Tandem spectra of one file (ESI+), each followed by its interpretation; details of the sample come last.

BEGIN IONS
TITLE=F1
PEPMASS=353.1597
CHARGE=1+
109.0648 16 C7H9O+
119.0856 17 C9H11+
121.1012 15 C9H13+
123.0804 14 C8H11O+
133.1012 15 C10H13+
135.0805 16 C9H11O+
145.1013 19 C11H13+
157.1010 14 C12H13+
159.0805 16 C11H11O+
159.1170 18 C12H15+
161.0962 15 C11H13O+
164.0706 100
171.1166 16 C13H15+
173.0962 20 C12H13O+
187.1119 22 C13H15O+
196.0969 61
201.0909 17 C13H13O2+
201.1275 17 C14H17O+
205.1224 14 C13H17O2+
215.1068 23 C14H15O2+
229.1224 30 C15H17O2+
233.1170 21 C14H17O3+
243.1016 15 C15H15O3+
243.1382 21 C16H19O2+
247.1328 18 C15H19O3+
257.1176 22 C16H17O3+
275.1281 27 C16H19O4+
289.1436 29 C17H21O4+
293.1390 20 C16H21O5+
303.1231 16 C17H19O5+
307.1543 25 C17H23O5+
317.1383 21 C18H21O5+
317.1753 17
321.1343 15 C17H21O6+
335.1494 29 C18H23O6+
353.1587 31 C18H25O7+ precursor
END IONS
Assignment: Ion formula probably C18H25O7+. RT = 6.4 min

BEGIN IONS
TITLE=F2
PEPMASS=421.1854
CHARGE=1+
93.0699 41 C7H9+
95.0491 55 C6H7O+
107.0854 49 C8H11+
109.0648 49 C7H9O+
119.0855 50 C9H11+
123.0805 42 C8H11O+
133.1014 47 C10H13+
135.0805 46 C9H11O+
145.1013 41 C11H13+
157.1014 48 C12H13+
159.1168 40 C12H15+
161.0963 46 C11H13O+
171.1169 43 C13H15+
173.0961 43 C12H13O+
183.1169 44 C14H15+
199.1121 46 C14H15O+
227.1072 42 C15H15O2+
241.1223 47 C16H17O2+
255.1387 50 C17H19O2+
269.1183 50 C17H17O3+
269.1530 41 C18H21O2+
283.1327 51 C18H19O3+
297.1486 59 C19H21O3+
311.1646 43 C20H23O3+
315.1595 45 C19H23O4+
325.1431 52 C20H21O4+
329.1749 43 C20H25O4+
339.1590 62 C21H23O4+
343.1546 67 C20H23O5+
357.1698 86 C21H25O5+
361.1659 42 C20H25O6+
371.1508 40
375.1811 53 C21H27O6+
385.1646 63 C22H25O6+
403.1743 93 C22H27O7+
421.1891 100 C22H29O8+ precursor
END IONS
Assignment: C22H29O8+; most likely C22H28O8 as [M+H]+. No structure assigned. RT = 6.5 min.
Candidates for C22H28O8 [M+H]+, with the chance of each: 0.10 CC1CC12C(=O)C1=C(C(=O)C2O)C2(C)CCCC(C)(CC(=O)O)C2C(O)C1OC=O | 0.90 none of these

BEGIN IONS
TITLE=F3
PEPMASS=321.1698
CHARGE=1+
107.0855 20 C8H11+
109.0648 18 C7H9O+
119.0855 26 C9H11+
133.1011 23 C10H13+
145.1012 29 C11H13+
157.1014 27 C12H13+
159.0805 19 C11H11O+
159.1169 28 C12H15+
161.0958 22 C11H13O+
171.1167 30 C13H15+
173.0963 30 C12H13O+
173.1324 21 C13H17+
175.1118 20 C12H15O+
185.1323 18 C14H17+
187.1117 30 C13H15O+
199.1118 18 C14H15O+
201.0909 30 C13H13O2+
201.1275 25 C14H17O+
215.1070 41 C14H15O2+
215.1430 28 C15H19O+
217.1225 19 C14H17O2+
222.9814 31
229.1220 31 C15H17O2+
243.1011 24 C15H15O3+
243.1382 32 C16H19O2+
257.1180 26 C16H17O3+
257.1537 43 C17H21O2+
261.1131 23 C15H17O4+
261.1492 22 C16H21O3+
275.1286 30 C16H19O4+
275.1643 32 C17H23O3+
285.1488 35 C18H21O3+
303.1242 33
303.1598 64 C18H23O4+
303.8978 100
321.1707 78 C18H25O5+ precursor
END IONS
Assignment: C18H25O5+; most likely C18H24O5 as [M+H]+. No structure assigned. RT = 6.1 min

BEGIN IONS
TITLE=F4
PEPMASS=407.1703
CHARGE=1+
81.0702 22 C6H9+
95.0491 22 C6H7O+
105.0699 22 C8H9+
107.0856 23 C8H11+
109.0648 23 C7H9O+
119.0857 26 C9H11+
121.1013 22 C9H13+
157.1011 23 C12H13+
159.0806 25 C11H11O+
161.0964 23 C11H13O+
171.1171 25 C13H15+
173.0963 26 C12H13O+
227.1074 26 C15H15O2+
241.1224 25 C16H17O2+
243.1378 22 C16H19O2+
255.1381 27 C17H19O2+
269.1175 26 C17H17O3+
269.1535 24 C18H21O2+
283.1334 35 C18H19O3+
287.1281 22 C17H19O4+
297.1486 32 C19H21O3+
298.2017 76
301.1441 31 C18H21O4+
311.1278 25 C19H19O4+
315.1600 24 C19H23O4+
325.1440 33 C20H21O4+
329.1393 39 C19H21O5+
343.1548 47 C20H23O5+
343.1915 22
347.1500 24 C19H23O6+
361.1656 37 C20H25O6+
362.1999 34
371.1457 30
371.1910 25
389.1570 51
407.1699 100 C21H27O8+ precursor
END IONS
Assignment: C21H27O8+; most likely C21H26O8 as [M+H]+. No structure assigned. RT = 6.2 min

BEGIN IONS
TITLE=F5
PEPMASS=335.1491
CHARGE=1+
105.0699 21 C8H9+
107.0855 23 C8H11+
109.0649 21 C7H9O+
119.0856 29 C9H11+
145.1012 23 C11H13+
157.1012 31 C12H13+
159.0805 21 C11H11O+
159.1169 26 C12H15+
171.1169 27 C13H15+
173.0961 26 C12H13O+
183.1168 22 C14H15+
185.1324 21 C14H17+
187.1118 28 C13H15O+
197.1329 20 C15H17+
201.0908 22 C13H13O2+
201.1275 26 C14H17O+
211.1121 29 C15H15O+
215.1066 30 C14H15O2+
225.1278 25 C16H17O+
229.1223 45 C15H17O2+
243.0997 20
243.1377 44 C16H19O2+
257.1180 29 C16H17O3+
257.1541 22 C17H21O2+
258.1125 24
271.1333 49 C17H19O3+
271.1693 34
275.1288 33 C16H19O4+
289.1436 53 C17H21O4+
289.1793 20
299.1281 30 C18H19O4+
299.1643 36
303.1300 23
317.1389 66 C18H21O5+
317.1753 52
335.1492 100 C18H23O6+ precursor
END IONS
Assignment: C18H23O6+; most likely C18H22O6 as [M+H]+. No structure assigned. RT = 6.2 min

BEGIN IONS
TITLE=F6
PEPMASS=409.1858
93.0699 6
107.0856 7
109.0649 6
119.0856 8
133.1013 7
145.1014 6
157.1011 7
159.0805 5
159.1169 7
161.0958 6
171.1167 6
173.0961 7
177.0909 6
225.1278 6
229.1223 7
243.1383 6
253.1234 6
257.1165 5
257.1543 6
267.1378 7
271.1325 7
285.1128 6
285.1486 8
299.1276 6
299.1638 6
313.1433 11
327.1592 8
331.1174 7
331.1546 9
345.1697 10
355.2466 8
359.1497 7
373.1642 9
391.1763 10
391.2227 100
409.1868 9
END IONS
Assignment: C21H29O8+; most likely C21H28O8 as [M+H]+. No structure assigned. Some main peaks are unassigned, so the spectrum may be mixed. RT = 6.3 min

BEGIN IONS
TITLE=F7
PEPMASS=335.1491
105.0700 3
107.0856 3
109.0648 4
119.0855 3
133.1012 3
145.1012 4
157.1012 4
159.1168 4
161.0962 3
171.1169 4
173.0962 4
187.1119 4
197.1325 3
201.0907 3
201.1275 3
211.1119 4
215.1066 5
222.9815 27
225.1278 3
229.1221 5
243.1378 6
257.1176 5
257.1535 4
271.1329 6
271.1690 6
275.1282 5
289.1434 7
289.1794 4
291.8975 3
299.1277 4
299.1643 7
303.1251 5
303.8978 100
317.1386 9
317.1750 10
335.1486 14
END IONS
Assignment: The ion is C18H23O6+. Some main peaks are unassigned, so the spectrum may be mixed. RT = 6.4 min

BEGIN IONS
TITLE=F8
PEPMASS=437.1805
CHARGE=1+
93.0699 34 C7H9+
95.0492 43 C6H7O+
95.0855 31 C7H11+
105.0700 38 C8H9+
107.0857 42 C8H11+
109.0650 39 C7H9O+
119.0855 36 C9H11+
145.1015 36 C11H13+
149.0961 32 C10H13O+
161.0960 36 C11H13O+
173.0963 35 C12H13O+
177.0912 31 C11H13O2+
183.1161 31 C14H15+
199.1118 33 C14H15O+
215.1067 33 C14H15O2+
229.1231 35 C15H17O2+
253.1225 37 C17H17O2+
257.1170 32 C16H17O3+
267.1379 35 C18H19O2+
271.1330 35 C17H19O3+
285.1491 33 C18H21O3+
295.1332 36 C19H19O3+
299.1280 34 C18H19O4+
313.1434 54 C19H21O4+
327.1223 33 C19H19O5+
331.1539 30 C19H23O5+
341.1386 48 C20H21O5+
341.1761 30
355.1539 34 C21H23O5+
355.1913 38
359.1493 42 C20H23O6+
373.1642 46 C21H25O6+
391.1776 36
405.1586 33
419.1631 41
437.1821 100 C22H29O9+ precursor
END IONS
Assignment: C22H29O9+; most likely C22H28O9 as [M+H]+. No structure assigned. Class: Prenol lipids. RT = 6.4 min

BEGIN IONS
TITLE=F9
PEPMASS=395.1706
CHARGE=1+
93.0699 33 C7H9+
96.0807 35
107.0856 35 C8H11+
109.0648 36 C7H9O+
119.0855 40 C9H11+
157.1012 43 C12H13+
159.1171 35 C12H15+
161.0962 32 C11H13O+
171.1165 35 C13H15+
173.0959 37 C12H13O+
185.0961 33 C13H13O+
187.1118 36 C13H15O+
201.0911 32 C13H13O2+
203.1065 36 C13H15O2+
215.1069 39 C14H15O2+
229.1224 46 C15H17O2+
243.1385 43 C16H19O2+
253.1232 32 C17H17O2+
257.1175 48 C16H17O3+
271.1331 59 C17H19O3+
285.1127 32 C17H17O4+
285.1488 54 C18H21O3+
289.1436 38 C17H21O4+
297.1846 43
299.1281 57 C18H19O4+
303.1599 38 C18H23O4+
313.1434 47 C19H21O4+
317.1388 65 C18H21O5+
331.1545 68 C19H23O5+
335.1494 34 C18H23O6+
345.1338 37 C19H21O6+
349.1657 48 C19H25O6+
359.1493 52 C20H23O6+
363.1487 33
377.1578 83
395.1695 100 C20H27O8+ precursor
END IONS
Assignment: C20H27O8+; most likely C20H26O8 as [M+H]+. No structure assigned. RT = 6.1 min

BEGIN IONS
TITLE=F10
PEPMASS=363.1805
87.0442 25 C4H7O2+
107.0856 13 C8H11+
145.1013 15 C11H13+
155.0704 15 C8H11O3+
157.1012 17 C12H13+
169.1011 14 C13H13+
171.1168 16 C13H15+
183.1168 15 C14H15+
197.0964 14 C14H13O+
197.1325 15 C15H17+
211.1120 15 C15H15O+
215.1070 17 C14H15O2+
225.1280 14 C16H17O+
229.1222 17 C15H17O2+
239.1071 14
239.1436 14 C17H19O+
243.1381 14 C16H19O2+
257.1176 18 C16H17O3+
257.1536 17 C17H21O2+
271.1335 16 C17H19O3+
271.1693 16 C18H23O2+
281.1536 13 C19H21O2+
281.1938 14
285.1129 16 C17H17O4+
285.1490 21 C18H21O3+
299.1287 15 C18H19O4+
299.1649 31 C19H23O3+
299.2048 100
303.1251 15
303.1602 18 C18H23O4+
317.1386 19 C18H21O5+
317.1754 26 C19H25O4+
327.1596 22 C20H23O4+
345.1333 19
345.1709 38 C20H25O5+
363.1833 38 C20H27O6+ precursor
END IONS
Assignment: C20H27O6+; most likely C20H26O6 as [M+H]+. No structure assigned. RT = 6.2 min

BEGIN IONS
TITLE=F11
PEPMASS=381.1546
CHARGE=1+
109.0650 40 C7H9O+
135.0805 42 C9H11O+
145.1013 46 C11H13+
157.1011 43 C12H13+
171.1169 48 C13H15+
173.0961 55 C12H13O+
187.1118 44 C13H15O+
199.1116 40 C14H15O+
201.0909 41 C13H13O2+
203.1064 38 C13H15O2+
211.1124 44 C15H15O+
215.1066 60 C14H15O2+
229.1225 60 C15H17O2+
243.1020 51 C15H15O3+
243.1381 50 C16H19O2+
257.1175 60 C16H17O3+
257.1536 52 C17H21O2+
271.1330 50 C17H19O3+
275.1283 51 C16H19O4+
285.1124 54 C17H17O4+
285.1486 56 C18H21O3+
289.1432 51 C17H21O4+
299.1280 43 C18H19O4+
299.1642 57
303.1228 61 C17H19O5+
303.1592 48 C18H23O4+
317.1389 57 C18H21O5+
317.1751 57
321.1345 38 C17H21O6+
335.1488 52 C18H23O6+
345.1326 39 C19H21O6+
345.1702 70
349.1305 42
363.1431 66
363.1816 74
381.1540 100 C19H25O8+ precursor
END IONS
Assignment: C19H25O8+; most likely C19H24O8 as [M+H]+. No structure assigned. RT = 6.1 min

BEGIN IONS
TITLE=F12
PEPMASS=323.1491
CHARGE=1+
107.0855 22 C8H11+
109.0648 23 C7H9O+
119.0855 24 C9H11+
131.0704 58 C6H11O3+
133.1012 26 C10H13+
145.1013 30 C11H13+
157.1013 34 C12H13+
159.1170 27 C12H15+
161.0962 30 C11H13O+
171.1169 33 C13H15+
173.0961 25 C12H13O+
173.1325 22 C13H17+
175.1118 32 C12H15O+
185.0961 29 C13H13O+
185.1324 22 C14H17+
189.0911 27 C12H13O2+
189.1273 23 C13H17O+
199.1118 32 C14H15O+
203.1064 39 C13H15O2+
213.1274 26 C15H17O+
217.0863 22 C13H13O3+
217.1224 46 C14H17O2+
227.1070 22 C15H15O2+
231.1017 29 C14H15O3+
231.1380 41 C15H19O2+
241.1227 22 C16H17O2+
245.1176 43 C15H17O3+
259.1332 52 C16H19O3+
259.1692 26
263.1273 28 C15H19O4+
277.1444 42 C16H21O4+
287.1283 36 C17H19O4+
287.1643 37
305.1396 60 C17H21O5+
305.1750 41
323.1488 100 C17H23O6+ precursor
END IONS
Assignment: C17H23O6+; most likely C17H22O6 as [M+H]+. No structure assigned. RT = 6.1 min

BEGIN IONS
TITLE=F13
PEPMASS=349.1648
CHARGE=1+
107.0855 30 C8H11+
109.0649 22 C7H9O+
119.0856 26 C9H11+
135.0805 24 C9H11O+
145.1014 29 C11H13+
157.1012 28 C12H13+
159.0805 22 C11H11O+
159.1169 23 C12H15+
171.1167 27 C13H15+
173.0960 25 C12H13O+
183.1168 22 C14H15+
187.1118 28 C13H15O+
197.1328 28 C15H17+
201.0910 25 C13H13O2+
201.1273 26 C14H17O+
211.1118 24 C15H15O+
215.1066 27 C14H15O2+
225.1277 33 C16H17O+
227.1178 24
229.1222 33 C15H17O2+
239.1432 24 C17H19O+
243.1379 42 C16H19O2+
257.1182 24 C16H17O3+
257.1539 41 C17H21O2+
267.1384 23 C18H19O2+
271.1332 39 C17H19O3+
285.1489 55 C18H21O3+
285.1845 21
289.1444 28 C17H21O4+
299.1022 80
303.1595 60 C18H23O4+
313.1433 37 C19H21O4+
313.1799 24
331.1546 73 C19H23O5+
331.1914 29
349.1650 100 C19H25O6+ precursor
END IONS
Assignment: The ion is C19H25O6+. RT = 6.4 min

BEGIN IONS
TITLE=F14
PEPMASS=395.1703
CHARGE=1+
107.0856 42 C8H11+
109.0648 41 C7H9O+
119.0855 41 C9H11+
123.0803 39 C8H11O+
145.1011 37 C11H13+
157.1015 41 C12H13+
161.0961 39 C11H13O+
171.1168 46 C13H15+
173.0961 45 C12H13O+
187.1116 42 C13H15O+
201.0911 40 C13H13O2+
211.1117 41 C15H15O+
215.1066 55 C14H15O2+
229.1224 59 C15H17O2+
243.1385 56 C16H19O2+
253.1227 41 C17H17O2+
257.1173 57 C16H17O3+
257.1534 39 C17H21O2+
271.1330 78 C17H19O3+
275.1280 42 C16H19O4+
285.1125 39 C17H17O4+
285.1487 63 C18H21O3+
289.1437 52 C17H21O4+
299.1277 67 C18H19O4+
303.1234 39 C17H19O5+
303.1597 45 C18H23O4+
313.1435 56 C19H21O4+
317.1385 72 C18H21O5+
331.1544 74 C19H23O5+
345.1336 41 C19H21O6+
349.1653 51 C19H25O6+
359.1486 64 C20H23O6+
359.1863 40
363.1465 49
377.1577 82
395.1697 100 C20H27O8+ precursor
END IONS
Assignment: C20H27O8+; most likely C20H26O8 as [M+H]+. No structure assigned. RT = 6.4 min

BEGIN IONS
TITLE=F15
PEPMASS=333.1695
93.0699 15 C7H9+
105.0700 14 C8H9+
107.0856 15 C8H11+
109.0649 16 C7H9O+
119.0856 16 C9H11+
143.0856 13 C11H11+
145.1012 19 C11H13+
157.1012 18 C12H13+
159.1170 18 C12H15+
171.1165 20 C13H15+
183.1165 15 C14H15+
185.0964 16 C13H13O+
185.1324 18 C14H17+
187.1117 16 C13H15O+
199.1117 18 C14H15O+
209.1328 14 C16H17+
213.1274 21 C15H17O+
220.9837 13
222.9815 14
227.1065 20 C15H15O2+
227.1428 21 C16H19O+
241.1226 20 C16H17O2+
241.1588 16 C17H21O+
255.1382 18 C17H19O2+
269.1537 33 C18H21O2+
273.1170 15
273.1493 20 C17H21O3+
287.1283 21 C17H19O4+
287.1644 35 C18H23O3+
297.1487 21 C19H21O3+
301.1182 56
301.8998 100
315.1230 19
315.1595 47 C19H23O4+
315.1964 16
333.1704 92 C19H25O5+ precursor
END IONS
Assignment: The ion is C19H25O5+. RT = 6.4 min

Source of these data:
Source given for the study: environmental samples
Acquired on: Q Exactive
Study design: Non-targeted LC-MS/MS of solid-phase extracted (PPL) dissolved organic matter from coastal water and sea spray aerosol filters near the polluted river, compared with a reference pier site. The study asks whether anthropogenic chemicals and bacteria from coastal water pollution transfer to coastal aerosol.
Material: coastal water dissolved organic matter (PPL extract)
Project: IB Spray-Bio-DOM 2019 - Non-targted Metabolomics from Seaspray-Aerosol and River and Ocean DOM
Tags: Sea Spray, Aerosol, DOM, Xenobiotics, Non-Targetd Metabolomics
